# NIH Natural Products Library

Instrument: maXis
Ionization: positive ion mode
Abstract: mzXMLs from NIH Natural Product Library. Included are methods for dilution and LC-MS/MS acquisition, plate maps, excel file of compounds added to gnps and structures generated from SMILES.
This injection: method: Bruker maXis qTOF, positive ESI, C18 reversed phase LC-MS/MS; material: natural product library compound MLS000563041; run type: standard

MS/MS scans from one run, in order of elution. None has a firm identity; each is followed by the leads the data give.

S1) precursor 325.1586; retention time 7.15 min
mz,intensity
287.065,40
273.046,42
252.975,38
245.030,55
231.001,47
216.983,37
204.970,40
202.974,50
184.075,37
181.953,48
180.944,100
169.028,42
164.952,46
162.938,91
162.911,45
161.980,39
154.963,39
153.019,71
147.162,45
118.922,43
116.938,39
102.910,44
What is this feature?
Small ions: 147.162 C6H19N4+. Formula: undetermined. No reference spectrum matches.

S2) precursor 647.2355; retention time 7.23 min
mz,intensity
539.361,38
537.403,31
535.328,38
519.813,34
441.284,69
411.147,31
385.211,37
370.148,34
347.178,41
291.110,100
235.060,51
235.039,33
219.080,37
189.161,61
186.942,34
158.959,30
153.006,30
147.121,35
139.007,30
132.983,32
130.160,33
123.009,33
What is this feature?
Small ions: 130.160 C8H20N+. Formula: undetermined. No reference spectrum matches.

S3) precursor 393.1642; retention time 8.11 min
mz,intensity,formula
353.369,7,
348.225,7,
336.219,6,
290.149,6,
287.315,5,
281.194,7,
281.171,8,
279.152,7,C18H19N2O+ loss of CH6O6
164.058,7,
159.050,4,
152.038,9,
150.813,6,
150.025,20,
149.047,11,C5H9O5+
149.024,100,C8H5O3+
148.979,8,
133.076,8,C8H9N2+
121.022,15,
105.932,7,
104.028,7,
98.894,10,
96.930,6,
What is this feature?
Ion formula probably C19H25N2O7+. This scan alone may not settle the call.
Possible structures for C19H24N2O7 [M+H]+ (probability): O=C(OCCN1CCOCC1)C1CC(O)CN1C(=O)c1ccc2c(c1)OCO2: 0.29; none of these: 0.71

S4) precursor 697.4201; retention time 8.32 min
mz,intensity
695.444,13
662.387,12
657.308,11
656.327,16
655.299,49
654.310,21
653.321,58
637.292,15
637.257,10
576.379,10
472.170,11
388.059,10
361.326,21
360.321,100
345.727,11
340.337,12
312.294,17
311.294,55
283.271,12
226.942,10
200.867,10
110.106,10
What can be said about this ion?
Mass differences fit H2O + NH3 to 662.387. Formula: undetermined. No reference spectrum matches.
